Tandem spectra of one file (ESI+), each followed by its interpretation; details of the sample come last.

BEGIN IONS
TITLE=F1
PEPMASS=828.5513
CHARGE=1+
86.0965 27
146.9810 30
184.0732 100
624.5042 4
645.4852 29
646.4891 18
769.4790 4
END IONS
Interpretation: Best ion formula, uncertain: C46H80NNaO8P+. Class: Glycerophospholipids. Confidence 0.85. Elutes at 857 s.
Peaks: 86.0965 C5H12N+; 146.9810 C2H5NaO4P+; 624.5042 C35H72NNaO4P+; 646.4891 C37H70NNaO4P+; 769.4790 C43H71NaO8P+

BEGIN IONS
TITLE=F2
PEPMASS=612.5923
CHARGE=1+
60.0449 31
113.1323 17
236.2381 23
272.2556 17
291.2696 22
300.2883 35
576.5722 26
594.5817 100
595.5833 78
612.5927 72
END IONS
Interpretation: A weak lead: Cer 38:0;O3, C38H77NO4, [M+H]+. Confidence 0.60. Elutes at 841 s.
Peaks: 60.0449 C2H6NO+; 113.1323 C8H17+; 300.2883 C18H38NO2+; 576.5722 C38H74NO2+; 594.5817 C38H76NO3+; 612.5927 C38H78NO4+ (precursor)

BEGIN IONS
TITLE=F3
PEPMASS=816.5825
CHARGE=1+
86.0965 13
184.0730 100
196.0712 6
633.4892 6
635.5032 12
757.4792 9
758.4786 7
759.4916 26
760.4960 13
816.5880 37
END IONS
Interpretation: Best ion formula, uncertain: C46H84NNaO7P+. This scan alone may not settle the call. Confidence 0.66. Elutes at 848 s.
Peaks: 86.0965 C5H12N+; 816.5880 C46H84NNaO7P+ (precursor)

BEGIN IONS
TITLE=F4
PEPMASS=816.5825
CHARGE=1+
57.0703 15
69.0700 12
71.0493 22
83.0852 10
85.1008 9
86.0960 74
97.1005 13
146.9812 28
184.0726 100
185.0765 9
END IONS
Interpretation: Best ion formula, uncertain: C46H84NNaO7P+. This scan alone may not settle the call. Confidence 0.59. Elutes at 844 s.
Peaks: 57.0703 C4H9+; 69.0700 C5H9+; 71.0493 C4H7O+; 83.0852 C6H11+; 85.1008 C6H13+; 86.0960 C5H12N+; 97.1005 C7H13+; 146.9812 C2H5NaO4P+

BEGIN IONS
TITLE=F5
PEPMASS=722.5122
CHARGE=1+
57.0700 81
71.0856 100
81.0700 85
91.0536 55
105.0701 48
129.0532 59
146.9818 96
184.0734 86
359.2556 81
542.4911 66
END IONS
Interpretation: Best ion formula, uncertain: C41H73NO7P+. Class: Glycerophospholipids. Confidence 0.90. Elutes at 845 s.
Peaks: 57.0700 C4H9+; 71.0856 C5H11+; 81.0700 C6H9+; 91.0536 C7H7+; 105.0701 C8H9+; 129.0532 C6H9O3+; 359.2556 C23H35O3+; 542.4911 C36H64NO2+

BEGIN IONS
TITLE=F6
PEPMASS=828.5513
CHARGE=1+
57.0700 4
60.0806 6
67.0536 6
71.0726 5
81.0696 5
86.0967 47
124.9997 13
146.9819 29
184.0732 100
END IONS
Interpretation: Best ion formula, uncertain: C46H80NNaO8P+. Class: Glycerophospholipids. Confidence 0.75. Elutes at 857 s.
Peaks: 57.0700 C4H9+; 60.0806 C3H10N+; 67.0536 C5H7+; 81.0696 C6H9+; 86.0967 C5H12N+; 146.9819 C2H5NaO4P+

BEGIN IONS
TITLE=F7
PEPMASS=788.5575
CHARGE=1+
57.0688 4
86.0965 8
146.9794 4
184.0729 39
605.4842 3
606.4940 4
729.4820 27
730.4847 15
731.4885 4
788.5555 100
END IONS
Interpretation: Best ion formula, uncertain: C44H80NNaO7P+. Class: Glycerophospholipids. Confidence 0.58. Elutes at 926 s.
Peaks: 57.0688 C4H9+; 86.0965 C5H12N+; 606.4940 C35H70NNaO3P+; 729.4820 C41H71NaO7P+; 730.4847 C41H72NaO7P+•; 788.5555 C44H80NNaO7P+ (precursor)

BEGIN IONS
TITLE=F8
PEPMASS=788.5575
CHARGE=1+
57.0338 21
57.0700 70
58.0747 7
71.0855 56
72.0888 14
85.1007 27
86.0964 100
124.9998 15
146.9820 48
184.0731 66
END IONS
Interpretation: A weak lead: PC O-36:5, C44H80NO7P, [M+Na]+. Confidence 0.55. Elutes at 929 s.
Peaks: 57.0338 C3H5O+; 57.0700 C4H9+; 71.0855 C5H11+; 85.1007 C6H13+; 86.0964 C5H12N+; 146.9820 C2H5NaO4P+

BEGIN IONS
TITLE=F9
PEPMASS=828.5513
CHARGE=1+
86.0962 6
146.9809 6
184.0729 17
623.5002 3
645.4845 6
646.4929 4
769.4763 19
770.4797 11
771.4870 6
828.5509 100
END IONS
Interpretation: A weak lead: PC 38:6, C46H80NO8P, [M+Na]+. Confidence 0.64. Elutes at 841 s.
Peaks: 86.0962 C5H12N+; 146.9809 C2H5NaO4P+; 769.4763 C43H71NaO8P+; 770.4797 C43H72NaO8P+•; 771.4870 C43H73NaO8P+; 828.5509 C46H80NNaO8P+ (precursor)

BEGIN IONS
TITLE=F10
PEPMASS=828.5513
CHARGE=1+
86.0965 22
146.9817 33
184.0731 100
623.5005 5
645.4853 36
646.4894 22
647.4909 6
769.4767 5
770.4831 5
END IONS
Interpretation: Best ion formula, uncertain: C46H80NNaO8P+. Class: Glycerophospholipids. Confidence 0.85. Elutes at 856 s.
Peaks: 86.0965 C5H12N+; 146.9817 C2H5NaO4P+; 646.4894 C37H70NNaO4P+; 769.4767 C43H71NaO8P+

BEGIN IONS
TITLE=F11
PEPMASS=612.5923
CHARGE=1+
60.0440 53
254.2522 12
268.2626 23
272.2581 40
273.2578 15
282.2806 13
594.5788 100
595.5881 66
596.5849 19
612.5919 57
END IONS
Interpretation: A weak lead: Cer 38:0;O3, C38H77NO4, [M+H]+. Confidence 0.61. Elutes at 842 s.
Peaks: 60.0440 C2H6NO+; 268.2626 C17H34NO+; 272.2581 C16H34NO2+; 273.2578 C20H33+; 594.5788 C38H76NO3+; 612.5919 C38H78NO4+ (precursor)

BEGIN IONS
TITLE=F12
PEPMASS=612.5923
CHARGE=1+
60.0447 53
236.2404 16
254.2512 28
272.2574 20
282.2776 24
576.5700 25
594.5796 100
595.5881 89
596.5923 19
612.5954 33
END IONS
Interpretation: Probably Cer 38:0;O3, C38H77NO4, as [M+H]+. Confidence 0.87. Elutes at 840 s.
Peaks: 60.0447 C2H6NO+; 272.2574 C16H34NO2+; 282.2776 C18H36NO+; 576.5700 C38H74NO2+; 594.5796 C38H76NO3+; 612.5954 C38H78NO4+ (precursor)

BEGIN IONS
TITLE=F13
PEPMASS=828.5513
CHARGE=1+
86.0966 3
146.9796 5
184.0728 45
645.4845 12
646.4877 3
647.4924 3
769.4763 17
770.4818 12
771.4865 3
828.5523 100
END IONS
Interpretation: Best ion formula, uncertain: C46H80NNaO8P+. Confidence 0.89. Elutes at 856 s.
Peaks: 86.0966 C5H12N+; 769.4763 C43H71NaO8P+; 770.4818 C43H72NaO8P+•; 828.5523 C46H80NNaO8P+ (precursor)

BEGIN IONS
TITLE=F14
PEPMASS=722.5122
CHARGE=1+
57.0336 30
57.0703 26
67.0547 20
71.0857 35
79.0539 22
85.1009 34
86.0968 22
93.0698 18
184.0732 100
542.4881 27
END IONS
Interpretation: Best ion formula, uncertain: C41H73NO7P+. Class: Glycerophospholipids. Confidence 0.58. Elutes at 860 s.
Peaks: 57.0336 C3H5O+; 57.0703 C4H9+; 67.0547 C5H7+; 71.0857 C5H11+; 79.0539 C6H7+; 85.1009 C6H13+; 86.0968 C5H12N+; 93.0698 C7H9+

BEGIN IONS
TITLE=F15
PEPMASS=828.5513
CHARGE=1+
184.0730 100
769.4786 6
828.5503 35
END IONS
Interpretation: Best ion formula, uncertain: C46H80NNaO8P+. Class: Glycerophospholipids. Confidence 0.89. Elutes at 864 s.
Peaks: 769.4786 C43H71NaO8P+; 828.5503 C46H80NNaO8P+ (precursor)

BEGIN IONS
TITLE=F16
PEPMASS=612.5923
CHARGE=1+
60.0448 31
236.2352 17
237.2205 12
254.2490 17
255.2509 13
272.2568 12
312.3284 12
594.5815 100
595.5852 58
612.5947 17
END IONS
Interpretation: A weak lead: Cer 38:0;O3, C38H77NO4, [M+H]+. Confidence 0.60. Elutes at 843 s.
Peaks: 60.0448 C2H6NO+; 236.2352 C16H30N+; 237.2205 C16H29O+; 272.2568 C16H34NO2+; 594.5815 C38H76NO3+; 612.5947 C38H78NO4+ (precursor)

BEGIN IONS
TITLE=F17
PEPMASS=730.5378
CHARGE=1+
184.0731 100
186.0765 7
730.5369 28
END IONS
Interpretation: C40H77NO8P+; most likely C40H76NO8P as [M+H]+. No structure assigned. Class: Glycerophospholipids. Confidence 0.98. Elutes at 850 s.

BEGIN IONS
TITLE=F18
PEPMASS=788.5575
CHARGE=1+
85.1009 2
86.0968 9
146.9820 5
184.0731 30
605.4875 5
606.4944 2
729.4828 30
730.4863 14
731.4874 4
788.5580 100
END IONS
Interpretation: Best ion formula, uncertain: C44H80NNaO7P+. Confidence 0.58. Elutes at 905 s.
Peaks: 85.1009 C6H13+; 86.0968 C5H12N+; 146.9820 C2H5NaO4P+; 606.4944 C35H70NNaO3P+; 729.4828 C41H71NaO7P+; 788.5580 C44H80NNaO7P+ (precursor)

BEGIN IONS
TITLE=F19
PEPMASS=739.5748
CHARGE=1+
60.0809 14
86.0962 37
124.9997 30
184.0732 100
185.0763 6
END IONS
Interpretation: A weak lead: SM 37:4;O2, C42H79N2O6P, [M+H]+. Confidence 0.58. Elutes at 861 s.
Peaks: 60.0809 C3H10N+; 86.0962 C5H12N+; 124.9997 C2H6O4P+

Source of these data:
Organism: Tunicata
Acquired on: 6545 Q-TOF LC/MS
Preparation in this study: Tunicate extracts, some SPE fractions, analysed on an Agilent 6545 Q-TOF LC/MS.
Material: tunicate
Method: Agilent 6545 Q-TOF LC/MS
Study: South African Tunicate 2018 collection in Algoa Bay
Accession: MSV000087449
